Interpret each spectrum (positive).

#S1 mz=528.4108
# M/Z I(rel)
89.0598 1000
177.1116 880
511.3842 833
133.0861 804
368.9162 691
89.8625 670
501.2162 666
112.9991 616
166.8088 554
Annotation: Tentatively CCCCCCCCCCOCCOCCOCCOCCOCCOCCOCCOCCO or a related isomer (C26H54O9, [M+NH4]+). Confidence 0.65. It comes off at 1667 s. CE 23.
Annotated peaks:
- 89.0598: C4H9O2+
- 133.0861: C6H13O3+
- 177.1116: C8H17O4+
- 511.3842: C26H55O9+ (NH3 lost)
Possible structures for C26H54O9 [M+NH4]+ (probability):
- CCCCCCCCCCOCCOCCOCCOCCOCCOCCOCCOCCO, p=0.65
- something else, p=0.35

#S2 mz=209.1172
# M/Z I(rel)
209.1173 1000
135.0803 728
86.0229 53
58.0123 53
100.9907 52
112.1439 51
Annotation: Likely formula C12H16O3 ([M+H]+, ion C12H17O3+). Confidence 0.71. It comes off at 1721 s. CE 23.
Annotated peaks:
- 135.0803: C9H11O+ (C3H6O2 lost)
- 209.1173: C12H17O3+ precursor

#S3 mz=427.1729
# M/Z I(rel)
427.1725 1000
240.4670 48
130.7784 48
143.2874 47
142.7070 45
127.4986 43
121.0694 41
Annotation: Tentative composition C22H28NaO7+. Another ion of the same compound would help confirm this. It comes off at 1660 s. CE 23.

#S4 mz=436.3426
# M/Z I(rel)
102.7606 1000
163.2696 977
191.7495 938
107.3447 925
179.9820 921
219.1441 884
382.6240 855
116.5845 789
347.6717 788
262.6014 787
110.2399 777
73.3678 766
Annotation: Tentative composition C26H46NO4+. Another ion of the same compound would help confirm this. Much of the strong signal is not assigned to this ion. The spectrum may be mixed. It comes off at 1647 s. CE 23.

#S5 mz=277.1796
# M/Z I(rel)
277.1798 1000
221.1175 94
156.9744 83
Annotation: Tentative composition C17H25O3+. A better scan would help confirm this. Confidence 0.82. It comes off at 1635 s. CE 23.
Annotated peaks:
- 221.1175: C13H17O3+ (C4H8 lost)
- 277.1798: C17H25O3+ precursor

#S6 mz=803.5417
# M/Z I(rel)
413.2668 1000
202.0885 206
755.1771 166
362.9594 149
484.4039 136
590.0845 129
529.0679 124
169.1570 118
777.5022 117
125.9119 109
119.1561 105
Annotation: Tentative composition C48H76NaO8+. A better scan would help confirm this. It comes off at 1645 s. CE 23.

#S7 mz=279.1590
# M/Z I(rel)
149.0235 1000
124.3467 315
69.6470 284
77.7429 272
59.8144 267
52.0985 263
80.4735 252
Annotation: Ion formula C16H23O4+; adduct and structure open. A better scan would help confirm this. It comes off at 1671 s. CE 23.

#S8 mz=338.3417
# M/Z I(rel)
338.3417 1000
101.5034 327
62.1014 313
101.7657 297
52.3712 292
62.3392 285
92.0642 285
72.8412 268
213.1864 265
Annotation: Ion formula C22H44NO+; adduct and structure open. A better scan would help confirm this. Much of the strong signal is not assigned to this ion. It comes off at 1726 s. CE 23.

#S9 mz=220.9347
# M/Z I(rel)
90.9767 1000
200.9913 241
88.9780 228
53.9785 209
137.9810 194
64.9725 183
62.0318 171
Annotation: Likely inorganic or metal-containing ion. Confidence 0.65. It comes off at 1705 s. CE 23.

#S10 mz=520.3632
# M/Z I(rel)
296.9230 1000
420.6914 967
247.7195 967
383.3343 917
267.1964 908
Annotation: Tentative composition C30H50NO6+. Much of the strong signal is not assigned to this ion. It comes off at 1637 s. CE 23.

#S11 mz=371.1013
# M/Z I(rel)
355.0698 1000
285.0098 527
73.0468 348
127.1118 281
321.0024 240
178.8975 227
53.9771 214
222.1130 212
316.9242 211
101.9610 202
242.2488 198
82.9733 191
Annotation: Likely siloxane background ion. A better scan would help confirm this. Confidence 0.93. It comes off at 1674 s. CE 23.

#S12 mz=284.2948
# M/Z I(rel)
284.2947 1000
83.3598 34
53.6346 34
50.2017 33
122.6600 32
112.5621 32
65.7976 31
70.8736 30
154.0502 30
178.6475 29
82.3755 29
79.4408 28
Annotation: Tentative composition C18H38NO+. A better scan would help confirm this. It comes off at 1717 s. CE 23.

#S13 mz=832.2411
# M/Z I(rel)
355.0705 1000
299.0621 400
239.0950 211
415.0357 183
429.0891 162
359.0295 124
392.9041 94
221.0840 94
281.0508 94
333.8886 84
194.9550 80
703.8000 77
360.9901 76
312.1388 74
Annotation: Likely siloxane background ion. Confidence 0.95. It comes off at 1717 s. CE 23.

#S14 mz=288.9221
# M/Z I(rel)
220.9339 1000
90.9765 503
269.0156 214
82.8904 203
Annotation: Likely inorganic or metal-containing ion. Confidence 0.65. It comes off at 1689 s. CE 23.

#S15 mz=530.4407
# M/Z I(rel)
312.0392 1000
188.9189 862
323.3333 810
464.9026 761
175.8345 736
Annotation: Tentative composition C30H60NO6+. A better scan would help confirm this. Much of the strong signal is not assigned to this ion. It comes off at 1644 s. CE 23.

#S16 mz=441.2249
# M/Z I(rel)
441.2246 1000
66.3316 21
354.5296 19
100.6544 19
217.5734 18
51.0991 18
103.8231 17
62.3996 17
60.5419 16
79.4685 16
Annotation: Tentative composition C24H34NaO6+. Another ion of the same compound would help confirm this. The spectrum may be mixed. It comes off at 1670 s. CE 23.

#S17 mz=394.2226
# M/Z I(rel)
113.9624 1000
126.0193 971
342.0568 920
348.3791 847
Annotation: Tentative composition C21H32NO6+. Another ion of the same compound would help confirm this. Much of the strong signal is not assigned to this ion. It comes off at 1738 s. CE 23.

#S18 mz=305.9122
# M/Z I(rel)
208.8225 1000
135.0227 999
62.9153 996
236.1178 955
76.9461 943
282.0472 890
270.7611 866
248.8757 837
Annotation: Likely inorganic or metal-containing ion. Confidence 0.65. It comes off at 1714 s. CE 23.

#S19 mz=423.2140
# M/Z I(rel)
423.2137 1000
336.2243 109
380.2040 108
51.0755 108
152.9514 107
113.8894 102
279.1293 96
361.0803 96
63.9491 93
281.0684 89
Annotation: Tentative composition C24H32NaO5+. Another ion of the same compound would help confirm this. It comes off at 1754 s. CE 23.

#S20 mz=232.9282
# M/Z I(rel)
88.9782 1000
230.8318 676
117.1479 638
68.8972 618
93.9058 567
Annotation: Likely inorganic or metal-containing ion. Confidence 0.65. The spectrum may be mixed. It comes off at 1709 s. CE 23.

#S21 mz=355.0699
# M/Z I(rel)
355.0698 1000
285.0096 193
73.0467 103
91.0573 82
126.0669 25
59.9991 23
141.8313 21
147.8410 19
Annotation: Likely siloxane background ion. Confidence 0.95. It comes off at 1652 s. CE 23.

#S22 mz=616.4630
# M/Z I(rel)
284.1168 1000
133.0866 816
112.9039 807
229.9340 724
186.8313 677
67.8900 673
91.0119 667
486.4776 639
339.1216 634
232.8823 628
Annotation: Tentative composition C30H66NO11+. A better scan would help confirm this. Much of the strong signal is not assigned to this ion. It comes off at 1670 s. CE 23.

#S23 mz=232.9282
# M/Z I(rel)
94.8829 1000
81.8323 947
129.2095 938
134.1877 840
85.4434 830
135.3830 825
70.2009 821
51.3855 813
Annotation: Tentative composition C5H3ClNaO5S+. Another ion of the same compound would help confirm this. It comes off at 1732 s. CE 23.

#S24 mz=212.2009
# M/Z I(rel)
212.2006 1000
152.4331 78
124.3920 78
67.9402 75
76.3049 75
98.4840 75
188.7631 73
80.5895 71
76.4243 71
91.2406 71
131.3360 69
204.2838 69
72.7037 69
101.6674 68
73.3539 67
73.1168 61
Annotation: Tentative composition C13H26NO+. May be an in-source fragment. It comes off at 1671 s. CE 23.

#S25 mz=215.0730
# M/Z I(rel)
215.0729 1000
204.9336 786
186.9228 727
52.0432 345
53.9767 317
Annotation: Likely inorganic or metal-containing ion. A better scan would help confirm this. Confidence 0.78. The spectrum may be mixed. It comes off at 1705 s. CE 23.

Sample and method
Organism or sample type: Homo sapiens
Instrument: Thermo Orbitrap Exploris 240
Sample metadata: material: cultured fibroblast cells; time: 24 hours post infection; treatment: mock infection; strain: HFF-hTERT fibroblasts; infection status: Uninfected; chromatography: Reversed phase; Phenomenex Kinetex C18 (100 x 2.1mm,2.6um)
Study: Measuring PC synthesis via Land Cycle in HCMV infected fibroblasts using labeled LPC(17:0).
